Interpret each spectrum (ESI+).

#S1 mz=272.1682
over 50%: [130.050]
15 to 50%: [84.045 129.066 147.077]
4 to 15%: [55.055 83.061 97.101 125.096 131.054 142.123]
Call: C13H23N2O4+; most likely C13H22N2O4 as [M+H]+. No structure assigned. What was isolated is the M+1 isotope of that ion. Observed at 179 s.

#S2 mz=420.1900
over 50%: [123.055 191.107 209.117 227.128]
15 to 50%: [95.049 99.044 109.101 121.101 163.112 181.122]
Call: Low-mass fragments fit 121.101 C9H13+, 109.101 C8H13+. No confident formula. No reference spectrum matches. Observed at 176 s.

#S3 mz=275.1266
over 50%: [81.070 [C6H9+] 127.075 [C7H11O2+] 137.060 [C8H9O2+]]
15 to 50%: [95.086 [C7H11+] 109.065 [C7H9O+] 139.075 [C8H11O2+] 203.180 229.123 [C15H17O2+ loss of CH2O2] 257.117 [C16H17O3+ loss of H2O] 275.128 [C16H19O4+ (precursor)]]
Call: Tentative composition C16H19O4+. Observed at 178 s.

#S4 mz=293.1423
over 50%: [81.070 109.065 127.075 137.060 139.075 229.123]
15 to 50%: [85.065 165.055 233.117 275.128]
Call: Low-mass fragments fit 81.070 C6H9+. Ranked ion formulas (unconfirmed): C13H25O5S+ 0.16. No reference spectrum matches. Observed at 178 s.

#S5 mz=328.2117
over 50%: [125.096 [C8H13O+] 328.212 [C17H30NO5+ (precursor)]]
15 to 50%: [85.029 [C4H5O2+]]
4 to 15%: [60.081 [C3H10N+] 83.049 [C5H7O+] 107.086 [C8H11+] 145.050 [C6H9O4+]]
up to 4%: [79.055 126.100 144.102]
Call: Tentative composition C17H30NO5+. Observed at 177 s.

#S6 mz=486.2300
over 50%: [85.029 [C4H5O2+]]
15 to 50%: [310.201 [C17H28NO4+] 486.234 [C23H36NO10+ (precursor)]]
4 to 15%: [79.055 [C6H7+] 93.070 [C7H9+] 121.101 [C9H13+] 144.081 [C10H10N+] 149.096 [C10H13O+] 251.128 [C14H19O4+]]
up to 4%: [60.081]
Call: C23H36NO10+; most likely C23H35NO10 as [M+H]+. No structure assigned. Class: Fatty Acyls. Observed at 177 s.

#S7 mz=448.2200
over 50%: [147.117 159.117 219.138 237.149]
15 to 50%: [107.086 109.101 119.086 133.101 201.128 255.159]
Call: Low-mass fragments fit 159.117 C12H15+, 147.117 C11H15+, 133.101 C10H13+, 119.086 C9H11+, 109.101 C8H13+, 107.086 C8H11+. Ranked ion formulas (unconfirmed): C20H34NO10+ 0.22. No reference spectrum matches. Observed at 178 s.

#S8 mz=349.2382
over 50%: [331.227 [C21H31O3+ loss of H2O]]
15 to 50%: [253.195 [C19H25+ loss of C2H8O4] 271.206 [C19H27O+ loss of C2H6O3] 313.216 [C21H29O2+ loss of 2 H2O]]
4 to 15%: [161.096 [C11H13O+] 175.112 [C12H15O+] 283.206 [C20H27O+ loss of CH6O3] 295.205 [C21H27O+ loss of 3 H2O] 332.230 349.238 [C21H33O4+ (precursor)]]
Call: Tentatively Alfadolone, CC12CC(=O)C3C(CCC4CC(O)CCC43C)C1CCC2C(=O)CO (C21H32O4, [M+H]+). Observed at 178 s.
Possible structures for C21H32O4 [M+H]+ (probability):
- Alfadolone, CC12CC(=O)C3C(CCC4CC(O)CCC43C)C1CCC2C(=O)CO: 0.54
- CC(=O)C1(O)CCC2C3CCC4CC(O)CCC4(C)C3C(=O)CC21C: 0.19
- CC12CCC3C(CCC4=CC(=O)CC(O)C43C)C1CCC2C(O)CO: 0.05
- CC(=O)C1CCC2C3CCC4CC(O)C(O)CC4(C)C3C(=O)CC12C: 0.03
- other: 0.19

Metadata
Species: Homo sapiens
Acquired on: Q Exactive
Study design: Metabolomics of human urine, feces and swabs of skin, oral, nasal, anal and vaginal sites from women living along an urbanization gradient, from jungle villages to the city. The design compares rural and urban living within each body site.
Sample metadata: clinical group: healthy; method: C18 positive ESI, Q Exactive; extract: methanol; material: urine
Project: Amerindians UrbanizationGradient
